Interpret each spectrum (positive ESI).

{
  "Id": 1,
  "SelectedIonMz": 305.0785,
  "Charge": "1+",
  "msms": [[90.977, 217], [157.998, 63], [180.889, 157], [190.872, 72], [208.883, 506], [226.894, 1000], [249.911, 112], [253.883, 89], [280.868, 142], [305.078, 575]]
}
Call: Composition C17H14NaO4+; not identified further. Another ion of the same compound would help confirm this. Some main peaks are unassigned, so the spectrum may be mixed. It comes off at 495 s.

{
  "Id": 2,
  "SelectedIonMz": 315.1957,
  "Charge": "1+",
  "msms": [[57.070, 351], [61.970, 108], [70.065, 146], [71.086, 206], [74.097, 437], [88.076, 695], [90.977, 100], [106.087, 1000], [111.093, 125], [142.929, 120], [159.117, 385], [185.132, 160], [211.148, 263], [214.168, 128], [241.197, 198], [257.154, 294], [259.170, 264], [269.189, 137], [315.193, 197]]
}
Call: Losses from the precursor: C2H2O3 to 241.197. Fragments with one fitting formula: 159.117 C12H15+, 106.087 C4H12NO2+, 88.076 C4H10NO+, 74.097 C4H12N+, 71.086 C5H11+, 70.065 C4H8N+. It comes off at 516 s.

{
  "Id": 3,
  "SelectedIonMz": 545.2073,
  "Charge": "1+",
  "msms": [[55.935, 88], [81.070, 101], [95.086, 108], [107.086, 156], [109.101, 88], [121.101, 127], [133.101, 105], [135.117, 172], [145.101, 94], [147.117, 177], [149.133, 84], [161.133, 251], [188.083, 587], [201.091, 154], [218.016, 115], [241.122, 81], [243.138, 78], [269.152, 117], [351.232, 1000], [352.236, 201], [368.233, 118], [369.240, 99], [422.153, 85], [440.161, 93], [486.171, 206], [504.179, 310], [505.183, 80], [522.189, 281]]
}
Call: Fragments with one fitting formula: 161.133 C12H17+, 147.117 C11H15+, 135.117 C10H15+, 133.101 C10H13+, 121.101 C9H13+, 107.086 C8H11+, 95.086 C7H11+, 81.070 C6H9+. It comes off at 477 s.

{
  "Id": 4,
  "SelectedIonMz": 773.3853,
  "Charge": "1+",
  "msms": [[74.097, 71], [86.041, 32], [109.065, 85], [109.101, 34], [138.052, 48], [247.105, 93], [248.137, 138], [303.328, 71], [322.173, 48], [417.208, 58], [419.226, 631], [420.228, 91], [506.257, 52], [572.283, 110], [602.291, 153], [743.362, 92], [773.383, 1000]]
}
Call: Fragments with one fitting formula: 109.101 C8H13+, 109.065 C7H9O+. It comes off at 500 s.

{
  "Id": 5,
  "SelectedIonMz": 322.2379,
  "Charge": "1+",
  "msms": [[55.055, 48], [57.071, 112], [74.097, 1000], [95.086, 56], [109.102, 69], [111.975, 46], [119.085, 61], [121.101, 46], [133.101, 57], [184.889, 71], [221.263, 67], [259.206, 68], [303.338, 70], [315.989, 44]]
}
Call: Fragments: 259.206 C18H27O+, 109.102 C8H13+, 74.097 C4H12N+, 57.071 C4H9+. C19H32NO3+; most likely C19H31NO3 as [M+H]+. No structure assigned. Confidence 0.71. It comes off at 501 s.
Candidates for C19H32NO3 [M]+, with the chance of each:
- CC[N+](C)(C)CC1C(=O)OC23C(CCC4(C)OC42)C(C)CCC13 (16%)
- not listed (84%)

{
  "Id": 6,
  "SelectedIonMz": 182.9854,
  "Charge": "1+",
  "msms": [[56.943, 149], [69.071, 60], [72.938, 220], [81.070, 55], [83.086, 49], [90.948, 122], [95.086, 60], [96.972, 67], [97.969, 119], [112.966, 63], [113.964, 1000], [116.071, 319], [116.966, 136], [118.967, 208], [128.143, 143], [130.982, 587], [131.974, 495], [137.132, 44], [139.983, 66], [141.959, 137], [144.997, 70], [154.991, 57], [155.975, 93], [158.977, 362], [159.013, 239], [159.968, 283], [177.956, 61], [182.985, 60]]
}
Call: Reads as inorganic or metal-containing ion. Confidence 0.65. It comes off at 491 s.

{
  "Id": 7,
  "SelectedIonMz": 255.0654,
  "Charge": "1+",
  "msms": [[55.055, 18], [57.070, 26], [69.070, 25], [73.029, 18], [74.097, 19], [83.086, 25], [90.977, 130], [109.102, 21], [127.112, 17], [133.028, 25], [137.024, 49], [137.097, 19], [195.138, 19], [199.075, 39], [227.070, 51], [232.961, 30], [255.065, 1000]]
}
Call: Losses from the precursor: CO to 227.070. Composition C15H11O4+; not identified further. A better scan would help confirm this. It comes off at 492 s.

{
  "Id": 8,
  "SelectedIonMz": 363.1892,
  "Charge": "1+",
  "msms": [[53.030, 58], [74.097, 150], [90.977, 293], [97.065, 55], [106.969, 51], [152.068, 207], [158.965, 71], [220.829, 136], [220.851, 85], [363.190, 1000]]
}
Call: Composition C17H28N2NaO5+; not identified further. Another ion of the same compound would help confirm this. It comes off at 489 s.

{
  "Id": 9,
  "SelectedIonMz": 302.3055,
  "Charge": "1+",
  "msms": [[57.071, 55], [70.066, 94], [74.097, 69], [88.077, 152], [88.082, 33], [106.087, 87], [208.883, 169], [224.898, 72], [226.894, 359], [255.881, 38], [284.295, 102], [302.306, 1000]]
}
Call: Losses from the precursor: H2O to 284.295. Fragment formulas: 284.295 C18H38NO+, 57.071 C4H9+. Composition C18H40NO2+; not identified further. It comes off at 503 s.

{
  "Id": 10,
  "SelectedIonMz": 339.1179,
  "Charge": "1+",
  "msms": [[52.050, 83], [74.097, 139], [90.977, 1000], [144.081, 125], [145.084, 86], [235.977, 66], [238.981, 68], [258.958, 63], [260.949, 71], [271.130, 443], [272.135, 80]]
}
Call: Fragments with one fitting formula: 144.081 C10H10N+, 74.097 C4H12N+. It comes off at 474 s.

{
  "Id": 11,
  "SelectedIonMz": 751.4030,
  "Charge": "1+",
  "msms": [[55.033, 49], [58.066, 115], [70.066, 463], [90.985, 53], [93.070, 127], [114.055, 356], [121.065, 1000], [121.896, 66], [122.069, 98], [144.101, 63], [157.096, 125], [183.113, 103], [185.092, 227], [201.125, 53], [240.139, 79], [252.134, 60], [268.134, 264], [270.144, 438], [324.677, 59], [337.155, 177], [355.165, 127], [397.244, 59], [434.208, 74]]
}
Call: Fragments with one fitting formula: 121.065 C8H9O+, 114.055 C5H8NO2+, 93.070 C7H9+, 70.066 C4H8N+. Often a marker: 70.066 (proline immonium); isomers are possible. It comes off at 502 s.

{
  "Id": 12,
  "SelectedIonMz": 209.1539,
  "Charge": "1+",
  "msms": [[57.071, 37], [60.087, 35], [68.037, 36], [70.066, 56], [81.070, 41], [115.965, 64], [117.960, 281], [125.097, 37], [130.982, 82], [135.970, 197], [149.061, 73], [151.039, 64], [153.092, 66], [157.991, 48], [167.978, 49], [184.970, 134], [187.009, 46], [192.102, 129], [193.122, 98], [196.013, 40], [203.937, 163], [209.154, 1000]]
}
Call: Losses from the precursor: C4H8 to 153.092. Fragments with one fitting formula: 153.092 C9H13O2+, 125.097 C8H13O+, 81.070 C6H9+. It comes off at 510 s.

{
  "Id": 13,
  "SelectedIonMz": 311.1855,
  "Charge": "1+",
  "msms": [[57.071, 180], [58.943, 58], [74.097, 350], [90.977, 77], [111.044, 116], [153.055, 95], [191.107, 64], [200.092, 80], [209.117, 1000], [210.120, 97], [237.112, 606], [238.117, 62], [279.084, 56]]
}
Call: C17H27O5+; most likely C17H26O5 as [M+H]+. No structure assigned. A better scan would help confirm this. Confidence 0.83. It comes off at 516 s.

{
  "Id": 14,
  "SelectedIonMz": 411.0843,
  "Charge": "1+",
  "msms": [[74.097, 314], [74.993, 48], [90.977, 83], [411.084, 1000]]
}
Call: Composition C23H16NaO6+; not identified further. Another ion of the same compound would help confirm this. It comes off at 486 s.

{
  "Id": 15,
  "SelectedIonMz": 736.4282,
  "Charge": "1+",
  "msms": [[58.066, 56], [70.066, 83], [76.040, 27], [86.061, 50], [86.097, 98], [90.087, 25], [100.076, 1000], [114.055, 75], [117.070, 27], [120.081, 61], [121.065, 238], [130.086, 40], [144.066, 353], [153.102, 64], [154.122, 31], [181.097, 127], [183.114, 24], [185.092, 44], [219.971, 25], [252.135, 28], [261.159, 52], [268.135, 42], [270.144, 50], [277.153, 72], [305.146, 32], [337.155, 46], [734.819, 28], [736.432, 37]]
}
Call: [M+H]+ of C40H57N5O8; a weak lead is CC(C)CC(NC(=O)C(CCc1ccccc1)NC(=O)CN1CCOCC1)C(=O)NC(Cc1ccccc1)C(=O)NC(CC(C)C)C(=O)C1(CO)CO1 or something close to it. Confidence 0.51. It comes off at 474 s.

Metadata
Instrument: Q Exactive HF
Preparation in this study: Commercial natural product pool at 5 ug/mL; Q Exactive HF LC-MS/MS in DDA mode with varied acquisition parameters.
Study design: A commercial natural products pool at 5 ug/mL was analysed by LC-MS/MS with data-dependent acquisition. Individual DDA parameters (AGC target, collision energy, Top N, exclusion, isolation window, resolution, microscans) were varied to find the best settings.
Sample: method: DDA, isolation window setting 3; material: commercial natural products pool; dose: 5 ug/mL
Title: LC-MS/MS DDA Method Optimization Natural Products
